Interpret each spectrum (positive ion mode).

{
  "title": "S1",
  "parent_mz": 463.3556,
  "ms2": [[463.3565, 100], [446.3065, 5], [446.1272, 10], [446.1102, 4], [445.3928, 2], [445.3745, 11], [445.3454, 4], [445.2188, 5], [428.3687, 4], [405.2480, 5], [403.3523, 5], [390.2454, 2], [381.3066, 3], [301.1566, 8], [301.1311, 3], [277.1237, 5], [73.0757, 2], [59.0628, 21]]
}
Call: Mass differences fit H2O to 445.3454. By mass alone: 73.0757 C3H9N2+. Elutes at 262 s.

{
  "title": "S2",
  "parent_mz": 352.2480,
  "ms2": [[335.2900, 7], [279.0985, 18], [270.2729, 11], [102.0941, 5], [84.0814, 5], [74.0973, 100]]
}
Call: Tentative formulas, best first: C20H34NO4+ (score 0.42, explains 47%). By mass alone: 74.0973 C4H12N+. Elutes at 264 s.

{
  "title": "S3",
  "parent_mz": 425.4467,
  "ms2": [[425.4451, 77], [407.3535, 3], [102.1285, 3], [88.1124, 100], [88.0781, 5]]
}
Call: Tentative formulas, best first: C27H57N2O+ (score 0.35, explains 69%). By mass alone: 88.1124 C5H14N+. Elutes at 272 s.

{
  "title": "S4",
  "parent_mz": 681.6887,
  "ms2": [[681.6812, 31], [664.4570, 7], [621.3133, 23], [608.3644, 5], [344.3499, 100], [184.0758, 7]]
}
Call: Tentative formulas, best first: C43H89N2O3+ (score 0.44, explains 50%). Elutes at 273 s.

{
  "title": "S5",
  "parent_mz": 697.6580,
  "ms2": [[697.6606, 14, "C44H86N2NaO2+ precursor"], [637.3116, 4], [582.5451, 5], [360.3232, 100, "C22H43NNaO+"], [184.0728, 13]]
}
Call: Best ion formula, uncertain: C44H86N2NaO2+. Confidence 0.76. Elutes at 273 s.

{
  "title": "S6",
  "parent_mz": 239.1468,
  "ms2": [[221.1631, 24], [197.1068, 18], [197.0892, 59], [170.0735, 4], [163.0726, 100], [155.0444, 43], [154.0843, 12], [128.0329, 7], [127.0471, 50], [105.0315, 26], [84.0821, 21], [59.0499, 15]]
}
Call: By mass alone: 59.0499 C3H7O+. Elutes at 274 s.

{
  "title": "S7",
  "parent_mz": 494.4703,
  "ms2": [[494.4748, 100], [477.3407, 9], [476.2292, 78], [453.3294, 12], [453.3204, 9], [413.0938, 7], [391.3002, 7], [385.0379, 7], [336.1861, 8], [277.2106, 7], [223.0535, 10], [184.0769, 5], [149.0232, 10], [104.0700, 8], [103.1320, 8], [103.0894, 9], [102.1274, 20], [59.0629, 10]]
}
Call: By mass alone: 104.0700 C4H10NO2+, 102.1274 C6H16N+. Elutes at 278 s.

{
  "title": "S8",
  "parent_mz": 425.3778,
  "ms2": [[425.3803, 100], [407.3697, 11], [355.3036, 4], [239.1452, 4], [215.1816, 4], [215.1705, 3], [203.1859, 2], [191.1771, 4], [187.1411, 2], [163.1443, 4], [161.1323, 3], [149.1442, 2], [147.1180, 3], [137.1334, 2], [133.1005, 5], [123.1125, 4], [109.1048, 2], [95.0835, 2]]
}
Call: Composition C30H49O+; not identified further. Elutes at 282 s.

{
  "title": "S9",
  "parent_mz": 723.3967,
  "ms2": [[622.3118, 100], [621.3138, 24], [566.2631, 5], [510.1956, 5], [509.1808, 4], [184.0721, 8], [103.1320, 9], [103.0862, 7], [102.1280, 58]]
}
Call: By mass alone: 103.0862 C4H11N2O+, 102.1280 C6H16N+. Elutes at 285 s.

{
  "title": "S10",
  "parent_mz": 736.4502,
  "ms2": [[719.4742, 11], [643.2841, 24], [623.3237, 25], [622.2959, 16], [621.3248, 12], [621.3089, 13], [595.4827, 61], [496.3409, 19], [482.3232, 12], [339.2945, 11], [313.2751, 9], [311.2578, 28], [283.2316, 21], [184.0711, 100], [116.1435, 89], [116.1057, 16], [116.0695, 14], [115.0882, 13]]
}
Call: By mass alone: 116.1435 C7H18N+, 116.0695 C5H10NO2+. Elutes at 285 s.

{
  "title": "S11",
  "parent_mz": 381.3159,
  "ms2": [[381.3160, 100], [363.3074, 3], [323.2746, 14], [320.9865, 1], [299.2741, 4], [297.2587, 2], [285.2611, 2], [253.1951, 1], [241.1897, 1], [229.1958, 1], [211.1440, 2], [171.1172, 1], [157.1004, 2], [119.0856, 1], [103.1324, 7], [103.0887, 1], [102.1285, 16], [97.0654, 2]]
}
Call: Best ion formula, uncertain: C27H41O+. This spectrum alone may not be enough to confirm it. Elutes at 288 s.

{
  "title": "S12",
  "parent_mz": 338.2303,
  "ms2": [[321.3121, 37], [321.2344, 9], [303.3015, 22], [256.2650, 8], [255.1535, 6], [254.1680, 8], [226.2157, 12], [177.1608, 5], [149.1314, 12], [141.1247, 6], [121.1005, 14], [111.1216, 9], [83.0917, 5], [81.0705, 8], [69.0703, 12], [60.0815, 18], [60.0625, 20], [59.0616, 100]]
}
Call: By mass alone: 121.1005 C9H13+, 81.0705 C6H9+, 69.0703 C5H9+, 60.0815 C3H10N+. Elutes at 300 s.

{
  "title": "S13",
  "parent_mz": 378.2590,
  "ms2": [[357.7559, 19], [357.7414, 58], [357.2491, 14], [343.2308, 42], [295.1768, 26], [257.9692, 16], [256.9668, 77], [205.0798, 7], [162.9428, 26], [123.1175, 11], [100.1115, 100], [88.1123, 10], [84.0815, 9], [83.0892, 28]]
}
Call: By mass alone: 123.1175 C9H15+, 100.1115 C6H14N+, 88.1123 C5H14N+, 84.0815 C5H10N+. Elutes at 300 s.

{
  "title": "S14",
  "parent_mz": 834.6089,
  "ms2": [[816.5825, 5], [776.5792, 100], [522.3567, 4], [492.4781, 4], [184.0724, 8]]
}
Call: Composition C48H85NO8P+; not identified further. Elutes at 314 s.

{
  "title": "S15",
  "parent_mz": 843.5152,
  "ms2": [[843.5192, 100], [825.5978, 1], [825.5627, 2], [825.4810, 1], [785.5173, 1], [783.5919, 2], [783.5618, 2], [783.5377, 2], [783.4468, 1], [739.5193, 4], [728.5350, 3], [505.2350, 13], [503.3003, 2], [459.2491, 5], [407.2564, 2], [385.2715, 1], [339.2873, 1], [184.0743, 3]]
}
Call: Best ion formula, uncertain: C46H77NaO10P+. Confidence 0.80. Elutes at 317 s.

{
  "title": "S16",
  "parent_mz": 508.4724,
  "ms2": [[508.4750, 17, "C32H62NO3+ precursor"], [490.4616, 100, "C32H60NO2+ (loss of H2O)"], [472.4568, 8], [280.2633, 10, "C18H34NO+"], [262.2528, 62, "C18H32N+"], [250.2523, 9, "C17H32N+"]]
}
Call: Tentatively the lipid Cer 32:2;O2 (C32H61NO3, [M+H]+). Confidence 0.67. Elutes at 338 s.

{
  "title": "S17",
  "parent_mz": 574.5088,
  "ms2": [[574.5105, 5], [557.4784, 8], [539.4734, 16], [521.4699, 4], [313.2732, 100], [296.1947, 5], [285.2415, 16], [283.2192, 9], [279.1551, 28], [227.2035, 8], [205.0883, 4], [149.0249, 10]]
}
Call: Tentative formulas, best first: C33H68NO6+ (score 0.21, explains 53%). Elutes at 340 s.

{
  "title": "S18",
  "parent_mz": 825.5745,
  "ms2": [[825.5767, 100, "C45H82N2O9P+ precursor"], [808.6027, 3], [808.5491, 19, "C45H79NO9P+ (loss of NH3)"], [807.6317, 4], [765.4881, 3], [738.5132, 6], [640.5358, 9], [638.5504, 7], [626.5192, 23], [625.5190, 40], [625.4751, 3], [597.4985, 6], [597.4692, 2], [391.3246, 2], [339.2865, 8], [185.0779, 4], [184.0719, 43, "C9H12O4+•"]]
}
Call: Best ion formula, uncertain: C45H82N2O9P+. This scan alone may not settle the call. Confidence 0.72. Elutes at 347 s.

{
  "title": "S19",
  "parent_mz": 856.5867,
  "ms2": [[856.5857, 100, "C50H83NO8P+ precursor"], [756.5596, 11, "C49H74NO5+"], [626.5142, 1], [184.0727, 12, "C5H15NO4P+"]]
}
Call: Likely formula C50H82NO8P ([M+H]+, ion C50H83NO8P+). Confidence 0.81. Elutes at 357 s.

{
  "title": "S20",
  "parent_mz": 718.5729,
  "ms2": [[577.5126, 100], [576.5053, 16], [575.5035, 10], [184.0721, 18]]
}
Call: Tentative formulas, best first: C42H76N3O6+ (score 0.10, explains 100%). Elutes at 386 s.

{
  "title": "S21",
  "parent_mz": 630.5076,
  "ms2": [[613.4838, 52, "C39H65O5+ (loss of NH3)"], [595.5174, 8], [595.4778, 64], [387.2934, 5], [385.2772, 16], [361.2744, 19, "C23H37O3+"], [352.7426, 5], [343.3142, 16], [313.2763, 10, "C22H35N+•"], [313.2522, 6, "C22H33O+"], [311.2387, 8], [309.2419, 22, "C19H33O3+"], [307.2232, 10], [287.2409, 5], [285.2418, 100, "C17H33O3+"], [263.1753, 5], [185.1351, 6], [173.1309, 5]]
}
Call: Likely formula C39H64O5 ([M+NH4]+, ion C39H68NO5+). This scan alone may not settle the call. Confidence 0.80. Elutes at 415 s.

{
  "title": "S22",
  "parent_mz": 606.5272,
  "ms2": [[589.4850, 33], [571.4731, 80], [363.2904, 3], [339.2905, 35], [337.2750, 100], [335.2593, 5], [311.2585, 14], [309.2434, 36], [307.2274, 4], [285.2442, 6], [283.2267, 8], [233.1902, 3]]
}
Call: Tentative formulas, best first: C41H68NO2+ (score 0.58, explains 89%). Elutes at 420 s.

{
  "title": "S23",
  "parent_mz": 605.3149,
  "ms2": [[605.3178, 100, "C33H51O6P2+ precursor"], [549.2541, 5, "C29H43O6P2+ (loss of C4H8)"], [493.1931, 3], [437.1300, 1], [399.1497, 1, "C19H29O5P2+"], [361.0982, 2], [343.0872, 3, "C15H21O5P2+"], [335.1789, 19], [297.1272, 4, "C22H17O+"], [279.1165, 25, "C22H15+"], [271.2074, 9], [243.1762, 2], [241.0640, 2], [223.0527, 8], [215.1443, 4], [213.1648, 2, "C16H21+"], [205.0417, 1], [159.0810, 2, "C11H11O+"]]
}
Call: Likely Bis (2,4-di-tert-butylphenyl) pentaerythritol diphosphite, CC(C)(C)c1ccc(OP2OCC3(CO2)COP(Oc2ccc(C(C)(C)C)cc2C(C)(C)C)OC3)c(C(C)(C)C)c1 (C33H50O6P2, [M+H]+). Confidence 0.78. Elutes at 437 s.
Possible structures for C33H50O6P2 [M+H]+ (probability): Bis (2,4-di-tert-butylphenyl) pentaerythritol diphosphite, CC(C)(C)c1ccc(OP2OCC3(CO2)COP(Oc2ccc(C(C)(C)C)cc2C(C)(C)C)OC3)c(C(C)(C)C)c1 0.78; other 0.22

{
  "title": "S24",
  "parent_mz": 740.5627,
  "ms2": [[740.5566, 100, "C42H79NO7P+ precursor"], [738.1832, 1], [722.5282, 3], [625.5230, 1], [599.5124, 20, "C36H72O4P+"], [392.2939, 9], [378.2758, 5, "C19H41NO4P+"], [363.2941, 7], [349.2756, 13], [313.2724, 3, "C19H37O3+"], [294.3092, 1], [236.2378, 1, "C16H30N+"], [205.1807, 1], [175.1505, 1]]
}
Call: Best ion formula, uncertain: C42H79NO7P+. Confidence 0.75. Elutes at 443 s.

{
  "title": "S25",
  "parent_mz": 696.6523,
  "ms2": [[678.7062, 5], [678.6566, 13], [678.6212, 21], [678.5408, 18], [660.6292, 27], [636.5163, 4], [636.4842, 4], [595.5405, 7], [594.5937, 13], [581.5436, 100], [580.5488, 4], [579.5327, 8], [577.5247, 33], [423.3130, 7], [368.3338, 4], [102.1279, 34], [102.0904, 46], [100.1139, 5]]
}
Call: Composition C43H86NO5+; not identified further. Elutes at 479 s.

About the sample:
Sample origin: Homo sapiens
Strain: HuH-7 Lok
Treatment: oleic acid 200 uM
Time: 24 h
Method: positive mode QTOF lipidomics
Genotype: GCKR P446L overexpression
Medium: delipidated serum DMEM
Material: cultured hepatoma cells
Study: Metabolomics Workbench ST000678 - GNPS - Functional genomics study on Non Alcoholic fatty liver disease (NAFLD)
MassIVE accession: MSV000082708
